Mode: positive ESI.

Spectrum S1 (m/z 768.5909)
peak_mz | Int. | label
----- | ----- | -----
184.0312 | 100 | 
627.5965 | 51 | C42H77NO2+•
708.5881 | 6 | 
709.6289 | 11 | 
Annotation: Tentative composition C44H83NO7P+. Likely class: Glycerophospholipids. Elutes at 20.0 min.

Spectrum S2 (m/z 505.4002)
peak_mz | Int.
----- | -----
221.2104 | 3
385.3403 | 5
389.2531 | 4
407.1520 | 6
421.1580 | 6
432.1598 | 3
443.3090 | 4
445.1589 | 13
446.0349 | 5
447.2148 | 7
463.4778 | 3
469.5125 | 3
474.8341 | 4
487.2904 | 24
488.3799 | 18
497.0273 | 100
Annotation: Tentative composition C30H53N2O4+. This scan alone may not settle the call. Some main peaks are unassigned, so the spectrum may be mixed. Elutes at 19.5 min.

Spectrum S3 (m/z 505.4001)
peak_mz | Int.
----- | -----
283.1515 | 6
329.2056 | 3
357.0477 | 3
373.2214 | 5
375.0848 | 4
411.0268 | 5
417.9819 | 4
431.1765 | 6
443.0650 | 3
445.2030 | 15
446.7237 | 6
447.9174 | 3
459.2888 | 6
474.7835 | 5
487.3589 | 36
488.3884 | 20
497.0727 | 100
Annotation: Tentative composition C30H53N2O4+. This scan alone may not settle the call. Some main peaks are unassigned, so the spectrum may be mixed. Elutes at 18.3 min.

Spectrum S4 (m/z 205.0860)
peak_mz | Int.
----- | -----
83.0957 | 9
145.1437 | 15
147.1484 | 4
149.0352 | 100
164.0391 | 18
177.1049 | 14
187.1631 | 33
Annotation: Tentative composition C12H13O3+. This scan alone may not settle the call. Some main peaks are unassigned, so the spectrum may be mixed. Elutes at 19.9 min.

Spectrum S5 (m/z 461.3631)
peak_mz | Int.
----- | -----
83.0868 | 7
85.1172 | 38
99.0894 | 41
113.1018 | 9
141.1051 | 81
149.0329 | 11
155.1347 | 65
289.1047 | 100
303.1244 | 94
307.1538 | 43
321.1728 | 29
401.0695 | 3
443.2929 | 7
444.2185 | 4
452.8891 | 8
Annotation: Tentative composition C29H49O4+. This scan alone may not settle the call. Some main peaks are unassigned, so the spectrum may be mixed. Elutes at 19.2 min.

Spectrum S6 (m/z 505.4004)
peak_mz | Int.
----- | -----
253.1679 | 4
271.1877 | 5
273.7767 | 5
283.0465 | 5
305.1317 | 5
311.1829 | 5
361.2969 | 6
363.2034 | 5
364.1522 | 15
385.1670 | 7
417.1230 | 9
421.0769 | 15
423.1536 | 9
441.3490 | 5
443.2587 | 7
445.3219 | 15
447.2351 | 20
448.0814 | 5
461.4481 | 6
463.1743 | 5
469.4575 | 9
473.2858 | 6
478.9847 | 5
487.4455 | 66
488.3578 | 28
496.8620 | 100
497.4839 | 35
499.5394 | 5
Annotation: Tentative composition C30H53N2O4+. This scan alone may not settle the call. Some main peaks are unassigned, so the spectrum may be mixed. Elutes at 19.8 min.

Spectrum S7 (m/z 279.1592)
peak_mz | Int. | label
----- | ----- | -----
149.0237 | 100 | C8H5O3+
279.1575 | 3 | precursor
Annotation: Ion C16H23O4+, likely [M+H]+ of C16H22O4; structure open. Likely class: Benzene and substituted derivatives. Elutes at 18.7 min.
Possible structures for C16H22O4 [M+H]+ (probability): Diisobutyl phthalate, CC(C)COC(=O)c1ccccc1C(=O)OCC(C)C 30%; Dibutyl phthalate, CCCCOC(=O)c1ccccc1C(=O)OCCCC 7%; Octyl hydrogen phthalate, CCCCCCCCOC(=O)c1ccccc1C(=O)O 6%; something else 57%

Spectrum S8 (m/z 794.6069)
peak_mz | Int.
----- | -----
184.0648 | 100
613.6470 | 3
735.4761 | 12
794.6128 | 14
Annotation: The ion is C46H85NO7P+. This scan alone may not settle the call. Elutes at 19.9 min.

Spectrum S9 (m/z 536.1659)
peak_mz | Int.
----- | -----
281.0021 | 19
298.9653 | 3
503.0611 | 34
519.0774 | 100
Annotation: Reads as siloxane background ion. This scan alone may not settle the call. Elutes at 18.7 min.

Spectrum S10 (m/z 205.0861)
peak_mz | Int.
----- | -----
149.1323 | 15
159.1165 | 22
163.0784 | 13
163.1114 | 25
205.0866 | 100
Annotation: Tentative composition C12H13O3+. This scan alone may not settle the call. Elutes at 18.4 min.

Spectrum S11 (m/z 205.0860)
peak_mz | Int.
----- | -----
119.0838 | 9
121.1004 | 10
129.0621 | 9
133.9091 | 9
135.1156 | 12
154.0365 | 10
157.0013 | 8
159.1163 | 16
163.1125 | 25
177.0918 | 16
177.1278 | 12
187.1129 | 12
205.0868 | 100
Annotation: Tentative composition C12H13O3+. This scan alone may not settle the call. Elutes at 19.2 min.

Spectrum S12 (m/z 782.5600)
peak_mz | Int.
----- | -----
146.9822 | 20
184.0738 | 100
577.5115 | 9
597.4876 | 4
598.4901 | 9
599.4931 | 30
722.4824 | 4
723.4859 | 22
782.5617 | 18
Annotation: Tentative composition C42H80NNaO8P+. The selected precursor is its M+2 isotope peak. Elutes at 18.9 min.

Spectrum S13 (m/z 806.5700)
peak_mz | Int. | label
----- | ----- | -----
146.9821 | 46 | C2H5NaO4P+
491.2546 | 3 | 
601.5206 | 27 | C39H69O4+
623.5018 | 100 | 
747.4957 | 43 | C41H73NaO8P+
806.5692 | 22 | precursor
Annotation: Tentative composition C44H82NNaO8P+. Likely class: Glycerophospholipids. This scan alone may not settle the call. Elutes at 19.4 min.

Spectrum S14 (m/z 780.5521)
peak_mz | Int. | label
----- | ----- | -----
146.9821 | 100 | C2H5NaO4P+
465.2388 | 7 | C23H39NaO6P+
575.5049 | 53 | C37H67O4+
597.4871 | 95 | 
721.4799 | 22 | C39H71NaO8P+
780.5546 | 7 | precursor
Annotation: Ion C42H80NNaO8P+, likely [M+Na]+ of C42H80NO8P; structure open. Likely class: Glycerophospholipids. Elutes at 18.8 min.

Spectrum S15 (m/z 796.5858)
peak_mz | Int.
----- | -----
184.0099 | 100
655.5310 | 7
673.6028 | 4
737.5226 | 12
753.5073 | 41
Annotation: The ion is C45H83NO8P+. This scan alone may not settle the call. Elutes at 19.6 min.

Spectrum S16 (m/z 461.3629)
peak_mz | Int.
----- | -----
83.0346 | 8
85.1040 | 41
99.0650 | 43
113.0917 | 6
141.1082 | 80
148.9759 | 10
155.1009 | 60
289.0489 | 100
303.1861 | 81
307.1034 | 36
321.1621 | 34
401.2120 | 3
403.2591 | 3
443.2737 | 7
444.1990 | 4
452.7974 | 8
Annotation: The ion is C29H49O4+. This scan alone may not settle the call. Some main peaks are unassigned, so the spectrum may be mixed. Elutes at 19.9 min.

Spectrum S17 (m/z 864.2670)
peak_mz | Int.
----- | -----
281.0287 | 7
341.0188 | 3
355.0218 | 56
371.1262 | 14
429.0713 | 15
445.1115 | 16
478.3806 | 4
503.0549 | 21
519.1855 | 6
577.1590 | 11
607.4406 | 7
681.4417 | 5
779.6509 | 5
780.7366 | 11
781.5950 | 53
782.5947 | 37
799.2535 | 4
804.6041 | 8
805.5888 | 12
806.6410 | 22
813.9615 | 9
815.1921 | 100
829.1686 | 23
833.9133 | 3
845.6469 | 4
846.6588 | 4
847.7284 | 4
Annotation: Reads as siloxane background ion. This scan alone may not settle the call. Elutes at 18.9 min.

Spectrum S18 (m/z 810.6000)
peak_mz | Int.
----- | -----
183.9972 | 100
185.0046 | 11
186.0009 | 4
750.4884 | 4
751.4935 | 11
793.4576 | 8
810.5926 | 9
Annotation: Tentative composition C46H85NO8P+. Some main peaks are unassigned, so the spectrum may be mixed. Elutes at 19.4 min.

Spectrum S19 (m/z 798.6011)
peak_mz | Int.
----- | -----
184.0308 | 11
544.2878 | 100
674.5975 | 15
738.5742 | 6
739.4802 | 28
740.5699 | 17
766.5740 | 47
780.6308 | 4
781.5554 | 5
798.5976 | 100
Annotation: The ion is C45H85NO8P+. This scan alone may not settle the call. Elutes at 19.3 min.

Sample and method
Organism or sample type: Homo sapiens
Acquired on: LTQ Velos ETD
Sample: method: LC-MS/MS lipidomics, positive mode; material: cerebrospinal fluid; clinical group: reference population, no known metabolic disease
Project: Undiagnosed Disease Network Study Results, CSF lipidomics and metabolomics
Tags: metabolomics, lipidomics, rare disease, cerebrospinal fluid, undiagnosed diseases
